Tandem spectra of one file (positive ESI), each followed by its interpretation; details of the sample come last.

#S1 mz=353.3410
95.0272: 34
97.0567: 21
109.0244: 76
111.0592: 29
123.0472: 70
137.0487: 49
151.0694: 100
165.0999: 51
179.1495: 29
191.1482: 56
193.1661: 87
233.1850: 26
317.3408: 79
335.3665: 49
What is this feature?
Composition C23H45O2+; not identified further. A better scan would help confirm this. Some main peaks are unassigned, so the spectrum may be mixed. RT = 23.4 min

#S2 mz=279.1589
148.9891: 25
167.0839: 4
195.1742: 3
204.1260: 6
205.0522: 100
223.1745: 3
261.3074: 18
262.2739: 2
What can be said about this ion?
Composition C16H23O4+; not identified further. A better scan would help confirm this. Some main peaks are unassigned, so the spectrum may be mixed. RT = 23.3 min

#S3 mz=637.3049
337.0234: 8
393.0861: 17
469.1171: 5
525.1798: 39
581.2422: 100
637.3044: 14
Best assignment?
Best ion formula, uncertain: C33H51O8P2+. This ion alone may not settle the call. RT = 23.4 min.
Peak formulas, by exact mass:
637.3044 C33H51O8P2+ precursor
581.2422 C29H43O8P2+ (loss of C4H8)
525.1798 C25H35O8P2+
469.1171 C21H27O8P2+
393.0861 C15H23O8P2+
337.0234 C11H15O8P2+

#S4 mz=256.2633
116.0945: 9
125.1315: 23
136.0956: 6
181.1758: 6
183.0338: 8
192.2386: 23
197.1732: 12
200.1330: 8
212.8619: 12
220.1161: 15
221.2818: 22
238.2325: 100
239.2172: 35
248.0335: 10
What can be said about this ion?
Best ion formula, uncertain: C16H34NO+. A better scan would help confirm this. Some main peaks are unassigned, so the spectrum may be mixed. RT = 23.3 min

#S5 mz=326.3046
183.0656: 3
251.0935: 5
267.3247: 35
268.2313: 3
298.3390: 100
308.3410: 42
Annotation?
Best ion formula, uncertain: C20H40NO2+. Some main peaks are unassigned, so the spectrum may be mixed. RT = 23.7 min

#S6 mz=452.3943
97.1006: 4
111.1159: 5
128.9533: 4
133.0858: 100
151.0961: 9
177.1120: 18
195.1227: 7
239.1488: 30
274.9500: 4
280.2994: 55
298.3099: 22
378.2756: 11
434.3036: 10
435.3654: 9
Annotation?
Likely CCCCCCCCCCCCCCOCCOCCOCCOCCOCCO or a close isomer (C24H50O6, [M+NH4]+). Likely class: Organooxygen compounds. RT = 23.4 min.
Possible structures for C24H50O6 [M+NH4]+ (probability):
CCCCCCCCCCCCCCOCCOCCOCCOCCOCCO: 0.71
other: 0.29
Peak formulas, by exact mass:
239.1488 C10H23O6+
195.1227 C8H19O5+
151.0961 C6H15O4+
111.1159 C8H15+
97.1006 C7H13+

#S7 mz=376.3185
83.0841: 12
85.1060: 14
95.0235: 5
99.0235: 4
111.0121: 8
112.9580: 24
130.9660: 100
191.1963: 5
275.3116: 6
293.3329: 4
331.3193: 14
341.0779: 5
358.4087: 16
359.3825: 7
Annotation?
Composition C22H43NNaO2+; not identified further. This ion alone may not settle the call. Some main peaks are unassigned, so the spectrum may be mixed. RT = 23.5 min

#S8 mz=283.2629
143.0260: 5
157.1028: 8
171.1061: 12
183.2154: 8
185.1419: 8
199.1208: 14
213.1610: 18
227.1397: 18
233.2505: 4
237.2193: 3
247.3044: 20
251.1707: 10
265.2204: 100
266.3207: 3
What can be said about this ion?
Best ion formula, uncertain: C18H35O2+. Some main peaks are unassigned, so the spectrum may be mixed. RT = 23.4 min

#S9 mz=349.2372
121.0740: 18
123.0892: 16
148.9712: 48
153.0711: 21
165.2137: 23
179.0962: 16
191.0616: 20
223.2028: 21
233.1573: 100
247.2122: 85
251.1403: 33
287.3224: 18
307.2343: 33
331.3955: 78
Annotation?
Best ion formula, uncertain: C21H33O4+. A better scan would help confirm this. Some main peaks are unassigned, so the spectrum may be mixed. RT = 23.9 min

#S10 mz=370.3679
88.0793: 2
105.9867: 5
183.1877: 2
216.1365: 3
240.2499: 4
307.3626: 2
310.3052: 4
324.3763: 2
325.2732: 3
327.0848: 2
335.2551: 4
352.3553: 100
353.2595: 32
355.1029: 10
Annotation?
Best ion formula, uncertain: C23H48NO2+. RT = 23.6 min.
Peak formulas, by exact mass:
352.3553 C23H46NO+ (loss of H2O)

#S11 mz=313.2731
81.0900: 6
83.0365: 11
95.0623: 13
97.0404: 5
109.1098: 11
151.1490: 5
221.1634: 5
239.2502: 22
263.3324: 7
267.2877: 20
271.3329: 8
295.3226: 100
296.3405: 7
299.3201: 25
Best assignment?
Composition C19H37O3+; not identified further. A better scan would help confirm this. Some main peaks are unassigned, so the spectrum may be mixed. RT = 24.0 min

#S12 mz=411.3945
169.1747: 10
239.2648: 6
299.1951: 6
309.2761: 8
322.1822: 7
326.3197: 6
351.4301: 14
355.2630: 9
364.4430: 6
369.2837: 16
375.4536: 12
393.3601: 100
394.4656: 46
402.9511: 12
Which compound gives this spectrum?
Best ion formula, uncertain: C25H51N2O2+. A better scan would help confirm this. Some main peaks are unassigned, so the spectrum may be mixed. RT = 23.7 min

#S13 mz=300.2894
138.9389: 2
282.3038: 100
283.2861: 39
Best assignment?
Ion C18H38NO2+, likely [M+H]+ of C18H37NO2; structure open. Some main peaks are unassigned, so the spectrum may be mixed. RT = 23.2 min

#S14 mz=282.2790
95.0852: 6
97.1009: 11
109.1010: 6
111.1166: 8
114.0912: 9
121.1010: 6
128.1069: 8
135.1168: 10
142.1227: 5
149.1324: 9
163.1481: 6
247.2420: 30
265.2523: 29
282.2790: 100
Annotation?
A weak lead: FA 18:1 amide, C18H35NO, [M+H]+. RT = 23.6 min.
Peak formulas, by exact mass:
282.2790 C18H36NO+ precursor
265.2523 C18H33O+ (loss of NH3)
247.2420 C18H31+ (loss of H2O + NH3)
149.1324 C11H17+
142.1227 C8H16NO+
135.1168 C10H15+
128.1069 C7H14NO+
121.1010 C9H13+
114.0912 C6H12NO+
111.1166 C8H15+
109.1010 C8H13+
97.1009 C7H13+
95.0852 C7H11+

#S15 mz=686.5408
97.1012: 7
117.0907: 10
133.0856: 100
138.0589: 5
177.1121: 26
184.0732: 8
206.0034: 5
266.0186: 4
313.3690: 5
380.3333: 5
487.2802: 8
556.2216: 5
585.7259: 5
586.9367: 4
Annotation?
Ion C35H76NO11+, likely [M+NH4]+ of C35H72O11; structure open. RT = 23.8 min.
Possible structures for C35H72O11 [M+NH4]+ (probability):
CCCCCCCCCCCCCCCOCCOCCOCCOCCOCCOCCOCCOCCOCCOCCO: 0.10
CCCCCCCCCCOCCOCCOCCOCCOCCOCCOCCOCCOCCOCCOCCCCC: 0.04
CCCCCCCCCCCCCOCCOCC(CC)OCCOCCOCCOCCOCCOCCOCCOCCO: 0.04
CCCCCCCCOCCOCCOCCOCCOCCOCCOCCOCCOCCOCCOCCCCCCC: 0.03
other: 0.79
Peak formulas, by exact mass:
177.1121 C8H17O4+
133.0856 C6H13O3+
117.0907 C6H13O2+
97.1012 C7H13+

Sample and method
Species: Homo sapiens
Acquired on: LTQ Orbitrap Velos
Material: primary lung fibroblasts
Method: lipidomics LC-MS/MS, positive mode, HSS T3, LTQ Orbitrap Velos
Treatment: icMERS-CoV infection
Time: 48 h
Title: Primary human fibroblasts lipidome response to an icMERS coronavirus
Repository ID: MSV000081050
